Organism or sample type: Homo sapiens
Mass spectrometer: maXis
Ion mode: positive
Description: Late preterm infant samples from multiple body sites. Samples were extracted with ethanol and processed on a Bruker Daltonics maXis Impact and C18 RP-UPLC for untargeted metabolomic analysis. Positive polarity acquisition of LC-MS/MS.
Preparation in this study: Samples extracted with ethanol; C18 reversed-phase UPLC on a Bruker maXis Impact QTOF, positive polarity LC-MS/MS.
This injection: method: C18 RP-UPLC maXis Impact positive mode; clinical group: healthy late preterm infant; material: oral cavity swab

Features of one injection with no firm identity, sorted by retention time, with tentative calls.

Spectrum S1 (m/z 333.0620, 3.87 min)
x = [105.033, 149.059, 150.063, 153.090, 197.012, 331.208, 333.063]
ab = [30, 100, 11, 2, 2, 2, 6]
ion = ["C7H5O+", "C9H9O2+ (C3H5N4NaO2S lost)", "", "", "", "", "C12H14N4NaO4S+ (precursor)"]
Result: [M+Na]+ of C12H14N4O4S, probably Sulfadimethoxine, COc1cc(NS(=O)(=O)c2ccc(N)cc2)nc(OC)n1. Another ion of the same compound would help confirm this. (p = 0.74)

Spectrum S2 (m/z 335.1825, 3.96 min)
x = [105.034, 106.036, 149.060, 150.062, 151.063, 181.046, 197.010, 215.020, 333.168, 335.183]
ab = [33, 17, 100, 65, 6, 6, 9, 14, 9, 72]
ion = ["C7H5O+", "", "C9H9O2+ (C8H19NaO3 lost)", "", "", "C7H10NaO4+ (C10H18O lost)", "", "", "", "C17H28NaO5+ (precursor)"]
Result: Ion formula probably C17H28NaO5+. Another ion of the same compound would help confirm this. (p = 0.80)

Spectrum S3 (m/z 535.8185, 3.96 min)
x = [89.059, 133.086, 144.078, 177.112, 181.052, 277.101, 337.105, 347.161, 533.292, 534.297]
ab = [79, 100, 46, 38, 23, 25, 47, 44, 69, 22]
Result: Low-mass fragments fit 133.086 C6H13O3+, 89.059 C4H9O2+. Possible markers: 133.086 (polyethylene glycol unit), 89.059 (polyethylene glycol unit).

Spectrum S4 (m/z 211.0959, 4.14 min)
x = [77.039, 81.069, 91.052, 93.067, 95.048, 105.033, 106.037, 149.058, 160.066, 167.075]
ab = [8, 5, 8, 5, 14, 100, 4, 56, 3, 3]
ion = ["C6H5+ phenyl", "C6H9+ (C5H6O4 lost)", "", "", "C6H7O+ (C5H8O3 lost)", "C7H5O+ benzoyl", "", "C9H9O2+ (C2H6O2 lost)", "", ""]
Result: [M+H]+ of C11H14O4, probably 2-(2-Hydroxyethoxy)ethyl benzoate, O=C(OCCOCCO)c1ccccc1. (p = 0.73).
Candidates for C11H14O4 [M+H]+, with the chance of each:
- 2-(2-Hydroxyethoxy)ethyl benzoate, O=C(OCCOCCO)c1ccccc1 0.73
- not listed 0.27

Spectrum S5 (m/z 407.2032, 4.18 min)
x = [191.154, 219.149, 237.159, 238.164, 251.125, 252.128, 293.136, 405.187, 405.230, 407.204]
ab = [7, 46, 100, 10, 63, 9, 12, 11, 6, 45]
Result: Ion formula probably C22H31O7+. This scan alone may not settle the call. Some main peaks are unassigned, so the spectrum may be mixed.

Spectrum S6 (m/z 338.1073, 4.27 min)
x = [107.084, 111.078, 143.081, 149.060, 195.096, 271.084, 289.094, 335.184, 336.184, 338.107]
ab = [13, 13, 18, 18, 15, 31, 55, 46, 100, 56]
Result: Ion formula probably C18H18NaO5+. The selected precursor is its M+1 isotope peak.

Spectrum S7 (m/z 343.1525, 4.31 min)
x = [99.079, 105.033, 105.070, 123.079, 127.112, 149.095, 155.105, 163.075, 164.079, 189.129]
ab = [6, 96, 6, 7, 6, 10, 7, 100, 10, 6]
ion = ["", "C7H5O+", "C8H9+", "C8H11O+", "C8H15O+", "C10H13O+ (C10H10O4 lost)", "C9H15O2+ (C11H8O3 lost)", "C10H11O2+ (C10H12O3 lost)", "", ""]
Result: Tentatively Di(propylene glycol) dibenzoate, CC(COCC(C)OC(=O)c1ccccc1)OC(=O)c1ccccc1 (C20H22O5, [M+H]+). (p = 0.56).
Candidates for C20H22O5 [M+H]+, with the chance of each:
- Di(propylene glycol) dibenzoate, CC(COCC(C)OC(=O)c1ccccc1)OC(=O)c1ccccc1 0.56
- 2-(2-benzoyloxypropoxy)propyl benzoate, CC(COC(=O)c1ccccc1)OCC(C)OC(=O)c1ccccc1 0.11
- 3-(3-benzoyloxypropoxy)propyl benzoate, O=C(OCCCOCCCOC(=O)c1ccccc1)c1ccccc1 0.10
- 2-(1-benzoyloxypropan-2-yloxy)propyl benzoate, CC(COC(=O)c1ccccc1)OC(C)COC(=O)c1ccccc1 0.09
- not listed 0.14

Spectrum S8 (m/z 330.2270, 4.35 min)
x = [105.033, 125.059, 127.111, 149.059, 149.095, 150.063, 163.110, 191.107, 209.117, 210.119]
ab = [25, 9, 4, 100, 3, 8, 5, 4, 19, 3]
ion = ["C7H5O+", "C7H9O2+", "C8H15O+", "C9H9O2+ (C8H23NO3 lost)", "", "", "C11H15O+ (C6H17NO4 lost)", "", "", ""]
Result: Ion C17H32NO5+, likely [M+NH4]+ of C17H28O5; structure open. This scan alone may not settle the call. (p = 0.76)

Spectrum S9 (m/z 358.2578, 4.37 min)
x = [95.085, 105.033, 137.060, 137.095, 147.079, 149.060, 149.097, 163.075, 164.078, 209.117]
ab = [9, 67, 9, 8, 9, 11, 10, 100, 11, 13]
ion = ["C7H11+", "C7H5O+", "C8H9O2+", "C9H13O+", "", "", "", "C10H11O2+ (C9H25NO3 lost)", "", ""]
Result: The ion is C19H36NO5+. This scan alone may not settle the call. (p = 0.95)

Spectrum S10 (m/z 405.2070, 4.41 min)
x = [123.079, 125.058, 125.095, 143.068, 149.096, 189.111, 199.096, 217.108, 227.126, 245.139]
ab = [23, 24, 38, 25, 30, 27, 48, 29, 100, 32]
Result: Low-mass fragments fit 149.096 C10H13O+.

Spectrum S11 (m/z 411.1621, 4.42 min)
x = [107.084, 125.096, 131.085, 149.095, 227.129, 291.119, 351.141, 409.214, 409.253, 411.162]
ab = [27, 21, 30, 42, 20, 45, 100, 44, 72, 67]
ion = ["C8H11+", "C8H13O+", "C10H11+", "C10H13O+", "", "C14H20NaO5+ (C4H8O4 lost)", "C16H24NaO7+ (C2H4O2 lost)", "", "", "C18H28NaO9+ (precursor)"]
Result: Ion C18H28NaO9+, likely [M+Na]+ of C18H28O9; structure open. This scan alone may not settle the call. (p = 0.91)

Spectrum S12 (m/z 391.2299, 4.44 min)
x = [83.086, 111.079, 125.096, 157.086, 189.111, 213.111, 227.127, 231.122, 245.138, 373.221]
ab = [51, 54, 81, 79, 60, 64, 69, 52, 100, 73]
ion = ["C6H11+", "C7H11O+", "C8H13O+", "C8H13O3+", "C9H17O4+", "C11H17O4+ (C8H18O4 lost)", "C12H19O4+ (C7H16O4 lost)", "C11H19O5+ (C8H16O3 lost)", "", "C19H33O7+ (H2O lost)"]
Result: Ion formula probably C19H35O8+. (p = 0.58)

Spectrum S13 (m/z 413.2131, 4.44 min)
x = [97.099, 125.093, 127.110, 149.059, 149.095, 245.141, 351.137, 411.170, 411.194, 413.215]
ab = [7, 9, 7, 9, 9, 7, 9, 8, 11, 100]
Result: Ion formula probably C19H34NaO8+. Another ion of the same compound would help confirm this.

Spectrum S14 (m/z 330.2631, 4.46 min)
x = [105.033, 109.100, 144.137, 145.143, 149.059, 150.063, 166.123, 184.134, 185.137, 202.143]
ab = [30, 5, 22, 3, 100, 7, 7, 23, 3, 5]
ion = ["C7H5O+", "C8H13+", "C8H18NO+ (C10H18O3 lost)", "", "C9H9O2+ (C9H27NO2 lost)", "", "", "", "", "C10H20NO3+ (C8H16O lost)"]
Result: Ion formula probably C18H36NO4+. (p = 0.50)

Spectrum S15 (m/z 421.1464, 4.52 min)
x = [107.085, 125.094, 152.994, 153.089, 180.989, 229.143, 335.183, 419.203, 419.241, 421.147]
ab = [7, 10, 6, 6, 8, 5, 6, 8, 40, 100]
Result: Ion formula probably C19H26NaO9+. This scan alone may not settle the call.

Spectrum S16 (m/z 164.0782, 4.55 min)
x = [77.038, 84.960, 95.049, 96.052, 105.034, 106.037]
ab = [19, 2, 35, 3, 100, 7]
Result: The ion is C10H11O2+. The selected precursor is its M+1 isotope peak.

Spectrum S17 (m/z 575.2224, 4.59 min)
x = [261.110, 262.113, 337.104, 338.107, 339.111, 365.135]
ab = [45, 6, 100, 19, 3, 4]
ion = ["C13H18NaO4+", "", "", "", "", "C20H22NaO5+"]
Result: Ion formula probably C31H36NaO9+. (p = 0.60)

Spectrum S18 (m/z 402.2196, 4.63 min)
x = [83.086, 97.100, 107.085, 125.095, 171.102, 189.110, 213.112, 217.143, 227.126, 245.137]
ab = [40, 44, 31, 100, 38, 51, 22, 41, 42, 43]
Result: Ion formula probably C20H33O8+. The selected precursor is its M+1 isotope peak. (p = 0.59)

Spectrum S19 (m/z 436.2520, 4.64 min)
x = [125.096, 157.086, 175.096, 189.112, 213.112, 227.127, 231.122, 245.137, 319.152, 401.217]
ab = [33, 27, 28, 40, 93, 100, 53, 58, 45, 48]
ion = ["C8H13O+", "C8H13O3+", "C8H15O4+", "C9H17O4+", "C11H17O4+", "C12H19O4+", "C11H19O5+", "C12H21O5+ (C8H17NO4 lost)", "C18H23O5+ (C2H15NO4 lost)", ""]
Result: Ion formula probably C20H38NO9+.

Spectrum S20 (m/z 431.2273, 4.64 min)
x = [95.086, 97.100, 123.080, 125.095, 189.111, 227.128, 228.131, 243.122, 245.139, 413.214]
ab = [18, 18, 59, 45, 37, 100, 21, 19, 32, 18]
ion = ["C7H11+", "", "C8H11O+", "", "C9H17O4+", "C12H19O4+", "", "C12H19O5+ (C9H16O4 lost)", "", "C21H33O8+ (H2O lost)"]
Result: Ion formula probably C21H35O9+.

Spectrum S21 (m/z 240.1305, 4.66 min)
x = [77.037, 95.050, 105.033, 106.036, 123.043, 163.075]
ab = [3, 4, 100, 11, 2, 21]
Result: Ion C13H19O4+, likely [M+H]+ of C13H18O4; structure open. The selected precursor is its M+1 isotope peak. (p = 0.93)

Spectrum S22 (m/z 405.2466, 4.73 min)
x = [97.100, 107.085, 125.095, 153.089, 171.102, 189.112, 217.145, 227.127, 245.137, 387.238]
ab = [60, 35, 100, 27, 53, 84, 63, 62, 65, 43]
ion = ["C7H13+", "C8H11+", "C8H13O+", "C9H13O2+", "C9H15O3+", "C9H17O4+", "", "C12H19O4+ (C8H18O4 lost)", "C12H21O5+ (C8H16O3 lost)", ""]
Result: Ion formula probably C20H37O8+.

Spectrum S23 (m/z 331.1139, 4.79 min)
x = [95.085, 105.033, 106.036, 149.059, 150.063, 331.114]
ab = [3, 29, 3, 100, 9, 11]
ion = ["", "C7H5O+", "", "C9H9O2+ (C7H11NaO4 lost)", "", "C16H20NaO6+ (precursor)"]
Result: Ion C16H20NaO6+, likely [M+Na]+ of C16H20O6; structure open. (p = 0.84).
Candidates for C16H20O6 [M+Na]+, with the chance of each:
- 2-[2-(2-prop-2-enoyloxyethoxy)ethoxy]ethyl benzoate, C=CC(=O)OCCOCCOCCOC(=O)c1ccccc1 0.09
- CCOC(=O)CC1(C2(c3ccccc3)OCCO2)OCCO1 0.08
- not listed 0.83

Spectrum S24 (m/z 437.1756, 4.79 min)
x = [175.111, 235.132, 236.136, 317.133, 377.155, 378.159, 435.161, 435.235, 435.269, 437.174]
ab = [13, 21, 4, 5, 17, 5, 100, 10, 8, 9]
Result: Ion C20H30NaO9+, likely [M+Na]+ of C20H30O9; structure open.

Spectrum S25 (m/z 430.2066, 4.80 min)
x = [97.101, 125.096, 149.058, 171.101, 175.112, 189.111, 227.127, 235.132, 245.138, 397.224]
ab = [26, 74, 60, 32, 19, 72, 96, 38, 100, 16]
ion = ["C7H13+", "C8H13O+", "C9H9O2+", "C9H15O3+", "C12H15O+", "C9H17O4+", "C12H19O4+", "C14H19O3+ (C6H13NO6 lost)", "C12H21O5+ (C8H11NO4 lost)", ""]
Result: Ion C20H32NO9+, likely [M+NH4]+ of C20H28O9; structure open. This scan alone may not settle the call. (p = 0.87)

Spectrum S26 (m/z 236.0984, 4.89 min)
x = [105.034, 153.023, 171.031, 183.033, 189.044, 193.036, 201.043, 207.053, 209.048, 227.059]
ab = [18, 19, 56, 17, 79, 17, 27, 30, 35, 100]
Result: Reads as calcium adduct ion (CaC8H22NO2S+). (p = 0.66)

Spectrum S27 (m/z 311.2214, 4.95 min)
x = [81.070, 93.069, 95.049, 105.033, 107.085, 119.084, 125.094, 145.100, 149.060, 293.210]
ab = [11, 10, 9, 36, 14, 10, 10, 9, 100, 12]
ion = ["C6H9+", "C7H9+", "C6H7O+", "C7H5O+", "C8H11+", "", "", "C11H13+ (C7H18O4 lost)", "C9H9O2+ (C9H22O2 lost)", "C18H29O3+ (H2O lost)"]
Result: The ion is C18H31O4+. This scan alone may not settle the call. (p = 0.96)

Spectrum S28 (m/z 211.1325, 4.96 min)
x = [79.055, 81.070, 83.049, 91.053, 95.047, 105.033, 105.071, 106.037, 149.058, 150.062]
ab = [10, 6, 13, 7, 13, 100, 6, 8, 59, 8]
ion = ["", "C6H9+ (C6H10O3 lost)", "C5H7O+ (C7H12O2 lost)", "", "", "C7H5O+ (C5H14O2 lost)", "", "", "C9H9O2+ (C3H10O lost)", ""]
Result: Ion C12H19O3+, likely [M+H]+ of C12H18O3; structure open. This scan alone may not settle the call. (p = 0.90)

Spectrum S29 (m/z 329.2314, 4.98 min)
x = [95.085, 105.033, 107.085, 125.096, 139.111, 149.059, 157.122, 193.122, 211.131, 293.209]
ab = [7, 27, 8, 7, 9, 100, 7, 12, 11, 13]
ion = ["C7H11+", "C7H5O+", "C8H11+", "C8H13O+", "C9H15O+ (C9H18O4 lost)", "C9H9O2+ (C9H24O3 lost)", "C9H17O2+ (C9H16O3 lost)", "", "", "C18H29O3+ (2 H2O lost)"]
Result: A weak lead: FA 18:2;O3, C18H32O5, [M+H]+. (p = 0.58)

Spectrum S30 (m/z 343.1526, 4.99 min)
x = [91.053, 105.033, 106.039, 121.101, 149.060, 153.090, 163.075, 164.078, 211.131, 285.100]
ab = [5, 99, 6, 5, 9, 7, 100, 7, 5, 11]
ion = ["C7H7+", "C7H5O+", "", "C9H13+", "C9H9O2+ (C11H14O3 lost)", "C9H13O2+ (C11H10O3 lost)", "C10H11O2+ (C10H12O3 lost)", "", "", ""]
Result: [M+H]+ of C20H22O5; probably Di(propylene glycol) dibenzoate, CC(COCC(C)OC(=O)c1ccccc1)OC(=O)c1ccccc1 or a near isomer. (p = 0.74).
Candidates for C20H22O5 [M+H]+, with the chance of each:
- Di(propylene glycol) dibenzoate, CC(COCC(C)OC(=O)c1ccccc1)OC(=O)c1ccccc1 0.45
- 2-(2-benzoyloxypropoxy)propyl benzoate, CC(COC(=O)c1ccccc1)OCC(C)OC(=O)c1ccccc1 0.10
- 3-(3-benzoyloxypropoxy)propyl benzoate, O=C(OCCCOCCCOC(=O)c1ccccc1)c1ccccc1 0.07
- 3-(2-benzoyloxypropoxy)propyl benzoate, CC(COCCCOC(=O)c1ccccc1)OC(=O)c1ccccc1 0.05
- not listed 0.33
